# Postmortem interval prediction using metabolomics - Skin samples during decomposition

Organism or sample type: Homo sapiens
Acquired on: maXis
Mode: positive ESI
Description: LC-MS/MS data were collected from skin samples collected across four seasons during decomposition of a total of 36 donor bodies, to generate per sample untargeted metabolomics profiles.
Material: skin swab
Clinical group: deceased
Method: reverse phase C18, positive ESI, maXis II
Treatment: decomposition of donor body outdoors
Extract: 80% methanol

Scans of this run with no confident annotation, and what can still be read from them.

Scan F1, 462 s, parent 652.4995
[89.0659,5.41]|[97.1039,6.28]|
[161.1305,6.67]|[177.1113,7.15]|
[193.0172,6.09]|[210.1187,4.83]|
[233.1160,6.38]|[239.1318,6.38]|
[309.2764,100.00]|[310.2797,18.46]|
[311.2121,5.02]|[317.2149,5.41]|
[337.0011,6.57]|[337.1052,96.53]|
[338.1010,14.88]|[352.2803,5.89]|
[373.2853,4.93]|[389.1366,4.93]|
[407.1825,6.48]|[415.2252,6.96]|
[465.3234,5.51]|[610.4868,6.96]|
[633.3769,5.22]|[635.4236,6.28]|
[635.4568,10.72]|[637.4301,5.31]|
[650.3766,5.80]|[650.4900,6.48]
Ion formula C34H70NO10+; adduct and structure open. A better scan would help confirm this.

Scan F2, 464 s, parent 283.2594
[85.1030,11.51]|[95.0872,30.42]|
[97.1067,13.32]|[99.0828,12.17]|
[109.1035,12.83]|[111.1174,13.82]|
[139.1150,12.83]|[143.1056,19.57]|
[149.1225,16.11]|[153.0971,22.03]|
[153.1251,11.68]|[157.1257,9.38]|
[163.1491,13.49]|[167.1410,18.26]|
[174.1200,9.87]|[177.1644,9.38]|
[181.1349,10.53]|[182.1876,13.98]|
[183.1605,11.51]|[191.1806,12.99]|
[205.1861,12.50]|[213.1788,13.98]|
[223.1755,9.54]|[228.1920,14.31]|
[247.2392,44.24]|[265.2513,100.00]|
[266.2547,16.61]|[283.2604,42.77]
Ion formula C18H35O2+; adduct and structure open. A better scan would help confirm this.

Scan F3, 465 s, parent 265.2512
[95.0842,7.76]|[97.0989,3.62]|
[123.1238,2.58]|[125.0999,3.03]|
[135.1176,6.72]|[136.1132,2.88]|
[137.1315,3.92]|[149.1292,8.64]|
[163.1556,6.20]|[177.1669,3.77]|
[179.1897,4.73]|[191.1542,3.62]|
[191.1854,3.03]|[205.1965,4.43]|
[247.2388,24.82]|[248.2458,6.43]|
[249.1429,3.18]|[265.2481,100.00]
By mass alone: 135.1176 C10H15+.

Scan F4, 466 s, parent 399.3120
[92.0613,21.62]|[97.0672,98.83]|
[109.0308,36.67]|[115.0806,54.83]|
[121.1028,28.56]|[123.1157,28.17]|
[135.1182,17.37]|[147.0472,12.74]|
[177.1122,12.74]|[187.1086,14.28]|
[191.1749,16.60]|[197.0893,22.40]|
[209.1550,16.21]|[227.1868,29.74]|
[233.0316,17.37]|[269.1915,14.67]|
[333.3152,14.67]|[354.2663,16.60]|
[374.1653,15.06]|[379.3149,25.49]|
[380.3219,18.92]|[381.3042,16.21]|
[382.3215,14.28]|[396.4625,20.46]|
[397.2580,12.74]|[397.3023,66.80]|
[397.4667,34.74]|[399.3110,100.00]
Ion formula probably C23H43O5+. A better scan would help confirm this. Much of the strong signal is not assigned to this ion.

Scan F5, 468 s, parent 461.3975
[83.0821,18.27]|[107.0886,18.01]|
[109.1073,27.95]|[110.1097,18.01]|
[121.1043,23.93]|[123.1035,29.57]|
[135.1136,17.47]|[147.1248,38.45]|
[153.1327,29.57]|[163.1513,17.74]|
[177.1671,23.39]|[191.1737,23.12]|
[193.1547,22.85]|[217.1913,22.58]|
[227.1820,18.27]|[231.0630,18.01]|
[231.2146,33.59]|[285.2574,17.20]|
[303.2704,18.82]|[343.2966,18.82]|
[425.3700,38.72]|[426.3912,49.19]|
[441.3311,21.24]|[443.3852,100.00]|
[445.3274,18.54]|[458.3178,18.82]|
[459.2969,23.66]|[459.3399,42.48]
Ion formula probably C30H53O3+. Much of the strong signal is not assigned to this ion.

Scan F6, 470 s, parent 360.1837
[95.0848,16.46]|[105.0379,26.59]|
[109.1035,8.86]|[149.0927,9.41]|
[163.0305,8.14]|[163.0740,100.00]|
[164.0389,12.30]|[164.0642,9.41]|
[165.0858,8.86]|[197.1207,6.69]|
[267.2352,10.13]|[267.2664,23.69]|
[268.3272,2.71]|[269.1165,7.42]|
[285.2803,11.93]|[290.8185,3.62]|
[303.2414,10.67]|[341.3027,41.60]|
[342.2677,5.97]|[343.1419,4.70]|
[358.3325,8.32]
Ion formula C20H26NO5+; adduct and structure open. A better scan would help confirm this.

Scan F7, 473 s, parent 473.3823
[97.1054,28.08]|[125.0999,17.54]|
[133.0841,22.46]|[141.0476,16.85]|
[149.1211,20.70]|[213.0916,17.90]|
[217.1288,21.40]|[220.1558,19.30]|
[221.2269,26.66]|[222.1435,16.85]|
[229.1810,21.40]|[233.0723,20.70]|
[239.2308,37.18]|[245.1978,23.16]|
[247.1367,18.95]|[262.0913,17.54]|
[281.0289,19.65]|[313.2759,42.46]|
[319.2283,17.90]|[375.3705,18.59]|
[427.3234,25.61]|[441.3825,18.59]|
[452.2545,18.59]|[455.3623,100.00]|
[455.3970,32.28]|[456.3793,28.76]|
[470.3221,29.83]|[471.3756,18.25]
Ion formula C27H53O6+; adduct and structure open. A better scan would help confirm this. Much of the strong signal is not assigned to this ion.

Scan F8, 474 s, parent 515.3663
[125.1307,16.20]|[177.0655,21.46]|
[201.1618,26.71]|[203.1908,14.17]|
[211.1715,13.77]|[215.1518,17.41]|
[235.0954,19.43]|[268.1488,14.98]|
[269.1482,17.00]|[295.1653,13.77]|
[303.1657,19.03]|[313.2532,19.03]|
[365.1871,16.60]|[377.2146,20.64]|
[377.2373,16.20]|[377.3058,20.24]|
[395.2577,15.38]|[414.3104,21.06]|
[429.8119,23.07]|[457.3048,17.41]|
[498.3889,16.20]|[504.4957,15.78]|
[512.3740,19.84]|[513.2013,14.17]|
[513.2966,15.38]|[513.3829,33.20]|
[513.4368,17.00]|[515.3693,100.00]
Ion formula probably C32H51O5+. A better scan would help confirm this. Much of the strong signal is not assigned to this ion.

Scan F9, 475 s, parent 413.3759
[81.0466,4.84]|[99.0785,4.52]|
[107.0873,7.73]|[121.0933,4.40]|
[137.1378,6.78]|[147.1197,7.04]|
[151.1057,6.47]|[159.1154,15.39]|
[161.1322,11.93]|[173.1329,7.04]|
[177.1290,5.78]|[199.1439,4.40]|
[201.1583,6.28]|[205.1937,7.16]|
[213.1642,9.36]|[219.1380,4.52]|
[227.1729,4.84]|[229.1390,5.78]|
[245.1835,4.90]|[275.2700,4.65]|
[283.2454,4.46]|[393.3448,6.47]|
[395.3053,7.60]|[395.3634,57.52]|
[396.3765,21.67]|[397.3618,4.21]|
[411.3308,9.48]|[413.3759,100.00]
Ion formula probably C29H49O+. Confidence 0.85.
Peak assignments: 107.0873 C8H11+ | 159.1154 C12H15+ | 161.1322 C12H17+ | 173.1329 C13H17+ | 177.1290 C12H17O+ | 205.1937 C15H25+ | 213.1642 C16H21+ | 283.2454 C21H31+ (loss of C8H18O) | 395.3634 C29H47+ (loss of H2O) | 413.3759 C29H49O+ precursor

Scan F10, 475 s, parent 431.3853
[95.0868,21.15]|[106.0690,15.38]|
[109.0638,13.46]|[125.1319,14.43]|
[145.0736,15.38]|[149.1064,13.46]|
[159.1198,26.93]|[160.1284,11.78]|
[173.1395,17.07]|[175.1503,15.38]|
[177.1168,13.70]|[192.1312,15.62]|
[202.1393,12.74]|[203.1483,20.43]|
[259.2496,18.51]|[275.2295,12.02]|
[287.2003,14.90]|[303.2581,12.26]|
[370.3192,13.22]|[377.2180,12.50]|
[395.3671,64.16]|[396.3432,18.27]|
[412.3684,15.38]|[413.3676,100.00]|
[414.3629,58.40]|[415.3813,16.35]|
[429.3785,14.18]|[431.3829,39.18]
Ion formula probably C29H51O2+. A better scan would help confirm this. Much of the strong signal is not assigned to this ion.

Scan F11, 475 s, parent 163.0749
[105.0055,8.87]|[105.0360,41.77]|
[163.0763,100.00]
Ion formula C10H11O2+; adduct and structure open. A better scan would help confirm this.

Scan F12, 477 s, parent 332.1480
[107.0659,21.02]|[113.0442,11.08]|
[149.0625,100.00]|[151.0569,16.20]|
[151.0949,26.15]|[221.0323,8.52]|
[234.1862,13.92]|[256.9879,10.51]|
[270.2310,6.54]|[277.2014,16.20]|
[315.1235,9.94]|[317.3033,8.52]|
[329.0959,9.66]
Ion formula C18H22NO5+; adduct and structure open. A better scan would help confirm this. Much of the strong signal is not assigned to this ion.

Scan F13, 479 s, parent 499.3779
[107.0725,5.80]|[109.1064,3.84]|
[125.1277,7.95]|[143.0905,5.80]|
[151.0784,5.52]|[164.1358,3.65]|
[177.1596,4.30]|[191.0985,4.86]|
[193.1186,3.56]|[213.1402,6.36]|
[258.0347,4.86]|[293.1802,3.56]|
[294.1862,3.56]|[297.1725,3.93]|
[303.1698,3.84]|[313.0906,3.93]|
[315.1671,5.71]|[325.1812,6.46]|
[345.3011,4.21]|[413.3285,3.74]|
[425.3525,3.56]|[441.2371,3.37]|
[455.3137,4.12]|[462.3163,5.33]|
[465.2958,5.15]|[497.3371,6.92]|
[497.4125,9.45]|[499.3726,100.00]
Ion formula probably C30H52NaO4+. This ion alone may not settle the call.

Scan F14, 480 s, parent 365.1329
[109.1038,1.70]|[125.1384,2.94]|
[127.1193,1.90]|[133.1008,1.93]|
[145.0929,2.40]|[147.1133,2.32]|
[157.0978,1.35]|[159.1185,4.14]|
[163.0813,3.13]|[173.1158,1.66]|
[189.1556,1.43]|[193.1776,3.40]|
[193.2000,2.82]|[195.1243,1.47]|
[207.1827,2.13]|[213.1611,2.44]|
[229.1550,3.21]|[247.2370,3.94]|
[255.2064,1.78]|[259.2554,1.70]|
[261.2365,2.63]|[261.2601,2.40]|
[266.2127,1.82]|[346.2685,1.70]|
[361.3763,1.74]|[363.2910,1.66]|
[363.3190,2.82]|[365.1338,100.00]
Ion formula probably C20H22NaO5+. This ion alone may not settle the call.

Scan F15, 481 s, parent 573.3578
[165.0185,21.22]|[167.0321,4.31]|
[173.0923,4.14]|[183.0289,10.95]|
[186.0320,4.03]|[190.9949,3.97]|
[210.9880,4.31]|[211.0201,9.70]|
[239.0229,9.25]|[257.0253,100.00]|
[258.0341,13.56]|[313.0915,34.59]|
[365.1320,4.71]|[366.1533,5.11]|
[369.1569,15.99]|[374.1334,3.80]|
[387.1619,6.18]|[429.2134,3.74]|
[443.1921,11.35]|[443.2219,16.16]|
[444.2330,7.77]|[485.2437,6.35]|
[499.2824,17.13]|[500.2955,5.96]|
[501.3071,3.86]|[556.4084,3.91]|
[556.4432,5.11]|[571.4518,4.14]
Ion formula probably C30H53O10+. A better scan would help confirm this.

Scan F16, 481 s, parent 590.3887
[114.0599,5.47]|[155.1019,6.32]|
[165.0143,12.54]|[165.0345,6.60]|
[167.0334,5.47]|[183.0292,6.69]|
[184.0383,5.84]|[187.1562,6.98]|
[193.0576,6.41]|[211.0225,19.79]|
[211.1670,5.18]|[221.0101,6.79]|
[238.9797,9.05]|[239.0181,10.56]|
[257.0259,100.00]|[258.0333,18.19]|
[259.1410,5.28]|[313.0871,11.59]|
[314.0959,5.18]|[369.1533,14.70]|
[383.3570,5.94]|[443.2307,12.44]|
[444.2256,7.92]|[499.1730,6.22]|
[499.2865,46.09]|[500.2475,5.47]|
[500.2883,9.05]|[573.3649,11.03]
Ion formula probably C30H56NO10+. This ion alone may not settle the call.

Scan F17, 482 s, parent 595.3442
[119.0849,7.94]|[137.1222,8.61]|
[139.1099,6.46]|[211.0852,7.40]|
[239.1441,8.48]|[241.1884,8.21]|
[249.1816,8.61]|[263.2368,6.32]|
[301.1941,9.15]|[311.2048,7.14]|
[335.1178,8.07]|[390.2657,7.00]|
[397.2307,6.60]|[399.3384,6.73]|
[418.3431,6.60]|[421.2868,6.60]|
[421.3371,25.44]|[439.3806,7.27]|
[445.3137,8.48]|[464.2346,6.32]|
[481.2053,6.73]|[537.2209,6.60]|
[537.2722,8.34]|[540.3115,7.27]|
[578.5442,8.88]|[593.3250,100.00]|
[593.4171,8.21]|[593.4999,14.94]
Ion formula probably C30H52NaO10+. This ion alone may not settle the call.

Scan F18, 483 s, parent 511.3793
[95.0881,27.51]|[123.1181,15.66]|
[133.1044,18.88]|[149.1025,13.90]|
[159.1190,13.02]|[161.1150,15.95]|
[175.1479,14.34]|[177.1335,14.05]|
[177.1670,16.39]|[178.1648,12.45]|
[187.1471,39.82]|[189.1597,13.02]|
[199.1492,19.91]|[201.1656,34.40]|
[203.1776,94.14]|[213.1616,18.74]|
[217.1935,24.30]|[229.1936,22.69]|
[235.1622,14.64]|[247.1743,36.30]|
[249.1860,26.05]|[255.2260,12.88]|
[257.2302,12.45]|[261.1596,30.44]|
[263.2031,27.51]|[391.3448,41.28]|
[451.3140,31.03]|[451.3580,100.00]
Ion formula probably C33H51O4+.

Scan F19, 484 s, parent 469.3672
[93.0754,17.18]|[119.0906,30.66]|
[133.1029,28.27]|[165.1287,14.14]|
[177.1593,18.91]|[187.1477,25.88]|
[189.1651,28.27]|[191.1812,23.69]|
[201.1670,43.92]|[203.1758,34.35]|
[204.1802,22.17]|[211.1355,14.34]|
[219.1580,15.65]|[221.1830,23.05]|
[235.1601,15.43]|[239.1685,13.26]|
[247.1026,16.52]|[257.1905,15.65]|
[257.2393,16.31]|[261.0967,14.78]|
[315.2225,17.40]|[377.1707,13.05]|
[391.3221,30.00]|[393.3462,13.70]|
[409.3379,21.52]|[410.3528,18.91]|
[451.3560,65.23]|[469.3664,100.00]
Ion formula probably C31H49O3+. Much of the strong signal is not assigned to this ion.
